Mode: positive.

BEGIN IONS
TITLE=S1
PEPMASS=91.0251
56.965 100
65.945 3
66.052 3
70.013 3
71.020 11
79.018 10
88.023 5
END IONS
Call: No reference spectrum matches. Formula: undetermined. Mass differences fit HF to 71.020. RT = 176 s

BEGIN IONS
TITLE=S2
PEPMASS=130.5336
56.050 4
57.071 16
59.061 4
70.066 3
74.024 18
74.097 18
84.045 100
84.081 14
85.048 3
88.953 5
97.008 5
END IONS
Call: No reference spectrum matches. Formula: undetermined. RT = 435 s

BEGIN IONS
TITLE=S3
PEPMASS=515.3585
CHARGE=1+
55.055 36 C4H7+
57.071 34 C4H9+
66.923 4
67.055 5 C5H7+
69.034 9 C4H5O+
69.070 47 C5H9+
71.086 8 C5H11+
73.065 21 C4H9O+
80.003 4
81.070 6 C6H9+
83.086 81 C6H11+
85.102 8 C6H13+
95.086 29 C7H11+
96.082 4
97.065 18 C6H9O+
97.102 8 C7H13+
107.086 6 C8H11+
109.102 10 C8H13+
111.081 23 C7H11O+
123.117 7 C9H15+
149.133 22 C11H17+
167.143 100 C11H19O+
226.279 5
329.195 7 C17H29O6+ (C11H22O2 lost)
351.760 4
405.230 5
497.345 7
512.870 7
END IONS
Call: Best ion formula, uncertain: C28H51O8+. Confidence 0.83. RT = 444 s

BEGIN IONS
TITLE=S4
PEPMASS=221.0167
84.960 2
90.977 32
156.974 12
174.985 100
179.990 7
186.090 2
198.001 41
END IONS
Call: Reads as inorganic or metal-containing ion. Confidence 0.80. RT = 179 s

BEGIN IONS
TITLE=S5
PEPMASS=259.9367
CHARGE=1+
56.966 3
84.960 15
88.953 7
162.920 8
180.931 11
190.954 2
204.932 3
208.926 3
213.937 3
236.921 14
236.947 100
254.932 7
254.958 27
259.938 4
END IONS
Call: Reads as inorganic or metal-containing ion. Confidence 0.80. RT = 244 s

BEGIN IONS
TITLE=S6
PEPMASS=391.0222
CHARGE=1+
57.071 7 C4H9+
71.086 11 C5H11+
84.960 20 CH3Cl2+
149.023 100 C8H5O3+
158.927 16
167.034 9 C8H7O4+
176.938 12 C5HCl2NO2+•
194.949 3
204.933 9
214.917 8
232.928 39
250.938 20
338.913 2
END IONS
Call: Best ion formula, uncertain: C16H14Cl2N2NaO4+. Confidence 0.51. RT = 45 s

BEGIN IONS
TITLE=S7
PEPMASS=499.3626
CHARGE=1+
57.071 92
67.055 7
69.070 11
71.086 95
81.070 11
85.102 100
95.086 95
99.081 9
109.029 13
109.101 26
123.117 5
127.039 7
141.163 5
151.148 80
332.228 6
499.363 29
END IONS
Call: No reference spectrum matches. Ranked ion formulas (unconfirmed): C28H51O7+ (97% of fragment height). If right, neutral C28H50O7, [M+H]+. Assuming C28H51O7+: peaks explained: 151.148 C11H19+, 141.163 C10H21+, 127.039 C6H7O3+, 123.117 C9H15+, 109.101 C8H13+, 109.029 C6H5O2+, 99.081 C6H11O+, 95.086 C7H11+, 85.102 C6H13+, 81.070 C6H9+, 71.086 C5H11+, 69.070 C5H9+, 67.055 C5H7+, 57.071 C4H9+. RT = 460 s

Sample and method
Mass spectrometer: Q Exactive Plus
Study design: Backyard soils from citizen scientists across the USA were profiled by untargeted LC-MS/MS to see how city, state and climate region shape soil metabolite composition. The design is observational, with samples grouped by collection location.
Run details: setting: city: Pataskala; state: OH; extract: methanol/dichloromethane/ethyl acetate/acetonitrile 1:1:1:1; method: C18 reverse phase, positive mode, Q Exactive Plus; material: backyard soil
Study: Universtiy of Oklahoma USA soils 2019
Repository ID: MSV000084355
